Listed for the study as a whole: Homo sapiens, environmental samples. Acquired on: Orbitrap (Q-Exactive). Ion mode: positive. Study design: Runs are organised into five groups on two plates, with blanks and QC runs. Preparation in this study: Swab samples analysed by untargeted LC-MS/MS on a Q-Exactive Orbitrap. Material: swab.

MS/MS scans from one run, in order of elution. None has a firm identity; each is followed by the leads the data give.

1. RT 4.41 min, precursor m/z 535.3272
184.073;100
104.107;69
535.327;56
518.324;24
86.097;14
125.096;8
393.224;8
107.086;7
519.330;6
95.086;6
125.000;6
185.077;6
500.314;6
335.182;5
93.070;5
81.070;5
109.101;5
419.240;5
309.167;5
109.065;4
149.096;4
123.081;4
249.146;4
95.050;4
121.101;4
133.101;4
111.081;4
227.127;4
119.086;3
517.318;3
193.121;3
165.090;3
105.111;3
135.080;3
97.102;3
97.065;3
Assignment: Fragments with one fitting formula: 107.086 C8H11+, 104.107 C5H14NO+, 95.086 C7H11+, 93.070 C7H9+, 86.097 C5H12N+. Commonly read as 104.107 (choline), though other structures fit.

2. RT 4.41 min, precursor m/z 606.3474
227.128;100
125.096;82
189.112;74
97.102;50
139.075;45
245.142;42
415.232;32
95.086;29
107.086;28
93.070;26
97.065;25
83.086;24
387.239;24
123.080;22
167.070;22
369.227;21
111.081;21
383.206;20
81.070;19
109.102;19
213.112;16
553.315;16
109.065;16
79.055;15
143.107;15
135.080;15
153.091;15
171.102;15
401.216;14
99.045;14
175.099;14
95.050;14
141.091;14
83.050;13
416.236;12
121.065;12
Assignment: Fragments: 227.128 C12H19O4+, 189.112 C9H17O4+, 139.075 C8H11O2+, 97.102 C7H13+. Best ion formula, uncertain: C29H52NO12+.

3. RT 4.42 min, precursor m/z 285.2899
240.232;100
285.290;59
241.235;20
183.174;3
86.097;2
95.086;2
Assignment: Losses from the precursor: C2H7N to 240.232. [M+H]+ of C17H36N2O; probably N-[3-(Dimethylamino)propyl]dodecanamide, CCCCCCCCCCCC(=O)NCCCN(C)C or a near isomer. Likely class: Fatty Acyls.
Structure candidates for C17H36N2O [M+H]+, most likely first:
  N-[3-(Dimethylamino)propyl]dodecanamide, CCCCCCCCCCCC(=O)NCCCN(C)C 90%
  not listed 10%

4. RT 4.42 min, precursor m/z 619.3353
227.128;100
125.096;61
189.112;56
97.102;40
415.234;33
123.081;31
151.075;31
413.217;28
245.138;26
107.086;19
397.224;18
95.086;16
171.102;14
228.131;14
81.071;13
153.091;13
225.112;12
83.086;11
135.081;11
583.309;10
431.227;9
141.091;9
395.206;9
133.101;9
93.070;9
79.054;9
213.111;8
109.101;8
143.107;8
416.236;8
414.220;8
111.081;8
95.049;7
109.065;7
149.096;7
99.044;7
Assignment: Assigned ions: 415.234 C21H35O8+, 227.128 C12H19O4+, 189.112 C9H17O4+, 97.102 C7H13+. Best ion formula, uncertain: C30H51O13+.

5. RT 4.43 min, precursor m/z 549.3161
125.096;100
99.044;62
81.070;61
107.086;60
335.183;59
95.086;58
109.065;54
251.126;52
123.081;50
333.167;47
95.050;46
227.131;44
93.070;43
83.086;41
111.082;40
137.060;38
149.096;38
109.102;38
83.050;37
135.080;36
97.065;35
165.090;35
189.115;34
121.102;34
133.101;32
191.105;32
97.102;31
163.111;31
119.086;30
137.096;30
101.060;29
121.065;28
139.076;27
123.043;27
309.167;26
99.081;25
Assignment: Fragments with one fitting formula: 109.065 C7H9O+, 107.086 C8H11+, 99.044 C5H7O2+, 95.086 C7H11+, 95.050 C6H7O+, 93.070 C7H9+, 83.086 C6H11+, 81.070 C6H9+.

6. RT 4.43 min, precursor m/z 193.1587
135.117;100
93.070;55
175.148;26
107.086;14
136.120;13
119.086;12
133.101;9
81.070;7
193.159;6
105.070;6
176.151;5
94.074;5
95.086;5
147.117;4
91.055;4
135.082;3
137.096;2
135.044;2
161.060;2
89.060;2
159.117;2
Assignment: Losses from the precursor: H2O to 175.148. Fragment formulas: 175.148 C13H19+, 135.117 C10H15+, 93.070 C7H9+. Likely formula C13H20O ([M+H]+, ion C13H21O+).
Structure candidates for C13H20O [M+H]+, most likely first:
  Ionone, CC(=O)C=CC1C(C)=CCCC1(C)C 10%
  1-(3-methyl-6-prop-1-en-2-ylcyclohex-2-en-1-yl)propan-2-one, C=C(C)C1CCC(C)=CC1CC(C)=O 5%
  pseudoionone, CC(=O)C=CC=C(C)CCC=C(C)C 4%
  not listed 81%

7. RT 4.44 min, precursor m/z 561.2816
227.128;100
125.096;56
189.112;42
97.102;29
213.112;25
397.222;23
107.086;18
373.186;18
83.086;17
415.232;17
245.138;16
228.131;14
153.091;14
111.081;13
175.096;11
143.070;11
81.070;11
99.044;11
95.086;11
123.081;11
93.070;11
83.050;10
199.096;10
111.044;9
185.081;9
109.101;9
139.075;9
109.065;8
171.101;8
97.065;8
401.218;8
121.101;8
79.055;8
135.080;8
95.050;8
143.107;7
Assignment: Candidate ion formulas, none certain: C29H41N2O9+ (score 0.58, explains 91%). Under C29H41N2O9+: fragments: 397.222 C21H33O7+, 227.128 C12H19O4+, 213.112 C11H17O4+, 189.112 C9H17O4+, 107.086 C8H11+, 97.102 C7H13+.

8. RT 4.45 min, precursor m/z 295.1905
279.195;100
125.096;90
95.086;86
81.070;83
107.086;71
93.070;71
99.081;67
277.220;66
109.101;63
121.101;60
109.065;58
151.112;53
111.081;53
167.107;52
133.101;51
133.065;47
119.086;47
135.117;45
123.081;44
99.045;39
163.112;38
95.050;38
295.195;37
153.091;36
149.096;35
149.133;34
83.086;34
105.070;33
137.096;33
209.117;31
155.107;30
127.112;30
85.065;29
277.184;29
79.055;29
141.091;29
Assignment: Losses from the precursor: C6H10O4 to 149.133. Assigned ions: 95.086 C7H11+, 81.070 C6H9+. Likely formula C17H26O4 ([M+H]+, ion C17H27O4+).

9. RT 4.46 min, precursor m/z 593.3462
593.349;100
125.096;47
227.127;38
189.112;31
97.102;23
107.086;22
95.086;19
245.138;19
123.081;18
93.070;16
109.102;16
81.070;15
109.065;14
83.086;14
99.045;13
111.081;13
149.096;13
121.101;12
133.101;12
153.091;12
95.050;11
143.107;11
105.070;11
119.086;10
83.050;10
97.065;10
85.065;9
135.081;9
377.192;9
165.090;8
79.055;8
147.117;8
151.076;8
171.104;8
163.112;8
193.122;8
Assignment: Fragments with one fitting formula: 109.102 C8H13+, 109.065 C7H9O+, 107.086 C8H11+, 97.102 C7H13+, 95.086 C7H11+, 93.070 C7H9+, 83.086 C6H11+, 81.070 C6H9+. Candidate ion formulas, none certain: C36H49O7+ (score 0.46, explains 100%); C29H54O10P+ (score 0.13, explains 100%).

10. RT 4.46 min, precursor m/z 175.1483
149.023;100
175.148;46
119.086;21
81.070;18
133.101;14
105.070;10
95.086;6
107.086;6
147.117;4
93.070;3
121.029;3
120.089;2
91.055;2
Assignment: Losses from the precursor: C3H6 to 133.101, C4H8 to 119.086. Best ion formula, uncertain: C13H19+. Another ion of the same compound would help confirm this. Much of the strong signal is not assigned to this ion.

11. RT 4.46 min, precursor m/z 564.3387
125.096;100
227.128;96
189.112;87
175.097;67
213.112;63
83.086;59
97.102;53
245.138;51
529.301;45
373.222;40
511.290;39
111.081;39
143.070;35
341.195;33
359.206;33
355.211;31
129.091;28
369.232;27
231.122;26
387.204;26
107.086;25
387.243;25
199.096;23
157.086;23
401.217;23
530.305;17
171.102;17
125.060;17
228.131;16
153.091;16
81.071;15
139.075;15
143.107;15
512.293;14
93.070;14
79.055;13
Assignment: Losses from the precursor: H2O + NH3 to 529.301. Assigned ions: 227.128 C12H19O4+, 213.112 C11H17O4+, 189.112 C9H17O4+, 175.097 C8H15O4+. Best ion formula, uncertain: C27H50NO11+.

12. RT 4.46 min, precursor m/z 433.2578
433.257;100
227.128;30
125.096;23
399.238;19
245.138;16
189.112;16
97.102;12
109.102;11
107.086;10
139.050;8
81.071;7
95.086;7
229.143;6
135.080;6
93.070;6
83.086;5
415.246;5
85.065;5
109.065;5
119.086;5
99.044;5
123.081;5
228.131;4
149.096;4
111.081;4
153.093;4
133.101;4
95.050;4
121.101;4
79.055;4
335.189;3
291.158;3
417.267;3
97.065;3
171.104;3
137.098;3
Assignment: Fragments with one fitting formula: 139.050 C6H7N2O2+, 109.102 C8H13+, 107.086 C8H11+, 97.102 C7H13+, 95.086 C7H11+, 93.070 C7H9+, 83.086 C6H11+, 81.071 C6H9+.

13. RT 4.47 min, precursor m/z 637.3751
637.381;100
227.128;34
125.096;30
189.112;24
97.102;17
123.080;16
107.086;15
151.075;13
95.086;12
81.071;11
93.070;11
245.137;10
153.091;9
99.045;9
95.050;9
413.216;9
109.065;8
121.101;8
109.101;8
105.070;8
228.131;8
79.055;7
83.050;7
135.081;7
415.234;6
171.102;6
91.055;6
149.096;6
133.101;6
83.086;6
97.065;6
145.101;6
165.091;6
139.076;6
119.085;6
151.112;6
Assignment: Fragments with one fitting formula: 121.101 C9H13+, 109.065 C7H9O+, 107.086 C8H11+, 99.045 C5H7O2+, 97.102 C7H13+, 95.086 C7H11+, 95.050 C6H7O+, 93.070 C7H9+. Candidate ion formulas, none certain: C38H53O8+ (score 0.19, explains 87%).

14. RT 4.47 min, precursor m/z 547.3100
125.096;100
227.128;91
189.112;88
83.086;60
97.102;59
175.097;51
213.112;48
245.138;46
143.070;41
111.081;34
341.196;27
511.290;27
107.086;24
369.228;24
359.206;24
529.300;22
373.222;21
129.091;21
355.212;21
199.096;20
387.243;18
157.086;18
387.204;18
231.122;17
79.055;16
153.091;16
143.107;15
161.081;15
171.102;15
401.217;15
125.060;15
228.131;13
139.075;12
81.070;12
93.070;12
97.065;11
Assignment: Losses from the precursor: H2O to 529.300, 2 H2O to 511.290. Best ion formula, uncertain: C27H47O11+.

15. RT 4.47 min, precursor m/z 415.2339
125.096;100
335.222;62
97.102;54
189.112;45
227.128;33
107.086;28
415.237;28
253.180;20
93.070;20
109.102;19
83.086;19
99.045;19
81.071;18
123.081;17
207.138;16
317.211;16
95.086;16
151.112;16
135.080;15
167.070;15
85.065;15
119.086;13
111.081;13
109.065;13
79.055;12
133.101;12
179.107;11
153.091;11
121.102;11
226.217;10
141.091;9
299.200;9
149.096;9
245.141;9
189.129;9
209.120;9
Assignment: Composition C21H35O8+; not identified further. This scan alone may not settle the call.

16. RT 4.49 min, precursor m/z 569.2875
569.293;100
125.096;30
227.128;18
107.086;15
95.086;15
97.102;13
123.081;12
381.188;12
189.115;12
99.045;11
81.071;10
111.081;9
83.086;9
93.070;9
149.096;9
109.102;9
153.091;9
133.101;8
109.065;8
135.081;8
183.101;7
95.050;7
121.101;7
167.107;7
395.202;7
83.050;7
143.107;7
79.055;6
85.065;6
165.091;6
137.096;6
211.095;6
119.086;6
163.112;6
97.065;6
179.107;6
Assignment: Fragments with one fitting formula: 111.081 C7H11O+, 107.086 C8H11+, 99.045 C5H7O2+, 97.102 C7H13+, 95.086 C7H11+, 93.070 C7H9+, 83.086 C6H11+, 81.071 C6H9+.
